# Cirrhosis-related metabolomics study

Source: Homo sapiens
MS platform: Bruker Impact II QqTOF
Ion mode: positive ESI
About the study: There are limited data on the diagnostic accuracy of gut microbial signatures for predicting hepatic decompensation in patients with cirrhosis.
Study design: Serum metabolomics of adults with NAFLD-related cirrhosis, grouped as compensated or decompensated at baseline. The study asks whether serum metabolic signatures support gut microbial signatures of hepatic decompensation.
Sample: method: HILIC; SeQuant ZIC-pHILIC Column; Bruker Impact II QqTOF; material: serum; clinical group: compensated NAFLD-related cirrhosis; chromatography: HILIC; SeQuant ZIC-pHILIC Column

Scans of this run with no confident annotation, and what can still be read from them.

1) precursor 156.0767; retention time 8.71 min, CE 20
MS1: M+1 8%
69.0450  100% = C3H5N2+ (loss of C3H5NO2), 70.0285  19% = C3H4NO+ (loss of C3H6N2O), 81.0450  15% = C4H5N2+ from *Cn1cccn1, 88.0396  85% = C3H6NO2+ (loss of C3H4N2), 110.0714  100% = C5H8N3+ (loss of CH2O2), 156.0763  23% = precursor
Best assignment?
[M+H]+ of C6H9N3O2, probably 3-(1-Pyrazolyl)-alanine, NC(Cn1cccn1)C(=O)O. Class: Carboxylic acids and derivatives.
Chance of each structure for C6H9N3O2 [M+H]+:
  3-(1-Pyrazolyl)-alanine, NC(Cn1cccn1)C(=O)O, p=79%
  something else, p=21%

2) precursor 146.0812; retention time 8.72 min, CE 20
82.0657  52% = C5H8N+ (loss of CH2O2 + H2O), 100.0758  100% = C5H10NO+ (loss of CH2O2), 146.0811  55% = precursor
Which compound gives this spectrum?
Ion C6H12NO3+, likely [M+H]+ of C6H11NO3; structure open. Class: Carboxylic acids and derivatives.
Chance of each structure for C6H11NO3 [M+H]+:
  CN1CC(O)CC1C(=O)O, p=30%
  O=C(O)C1CCC(O)CN1, p=9%
  something else, p=61%

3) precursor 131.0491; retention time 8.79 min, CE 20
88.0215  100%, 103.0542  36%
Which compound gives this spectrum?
Ion formula C9H7O+; adduct and structure open. This scan alone may not settle the call. Much of the strong signal is not assigned to this ion.

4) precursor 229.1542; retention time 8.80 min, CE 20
70.0649  37% = C4H8N+, 142.0872  45% = C7H12NO2+ (loss of C4H9NO), 229.1547  100% = precursor
Which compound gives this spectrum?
[M]+ of C11H21N2O3; best candidate, uncertain: Tmap, CC(C(=O)N1CCCC1C(=O)[O-])[N+](C)(C)C. Class: Carboxylic acids and derivatives. This scan alone may not settle the call.
Chance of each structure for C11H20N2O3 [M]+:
  Tmap, CC(C(=O)N1CCCC1C(=O)[O-])[N+](C)(C)C, p=65%
  something else, p=35%

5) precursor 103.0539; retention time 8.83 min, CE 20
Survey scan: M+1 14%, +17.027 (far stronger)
77.0384  43% = C6H5+ (loss of C2H2), 95.0485  30%, 103.0542  100% = precursor
What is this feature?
Ion formula C8H7+; adduct and structure open. Possibly formed in the source.

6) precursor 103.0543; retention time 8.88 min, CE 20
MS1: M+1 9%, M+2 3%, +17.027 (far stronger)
77.0383  51% = C6H5+ (loss of C2H2), 95.0489  49%, 103.0538  100% = precursor
Identity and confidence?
Ion formula C8H7+; adduct and structure open. Possibly formed in the source.

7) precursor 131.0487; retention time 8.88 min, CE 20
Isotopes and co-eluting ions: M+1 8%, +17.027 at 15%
73.0646  9%, 77.0378  10% = C6H5+ (loss of C3H2O), 86.0961  6%, 88.0212  12%, 103.0543  100% = C8H7+ (loss of CO), 104.0576  10%, 105.0449  21%
Best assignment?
[M+H-H2O]+ of C9H8O2; best candidate, uncertain: Cinnamic acid, O=C(O)C=Cc1ccccc1. This scan alone may not settle the call.
Chance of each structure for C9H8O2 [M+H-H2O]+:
  Cinnamic acid, O=C(O)C=Cc1ccccc1, p=60%
  something else, p=40%

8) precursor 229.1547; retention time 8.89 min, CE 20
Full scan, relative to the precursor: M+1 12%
70.0649  42% = C4H8N+, 120.0805  6% = C8H10N+, 121.0838  9%, 124.0746  7% = C7H10NO+, 142.0858  45% = C7H12NO2+ (loss of C4H9NO), 229.1548  100% = precursor
Best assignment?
Tentative composition C11H21N2O3+. Class: Carboxylic acids and derivatives.
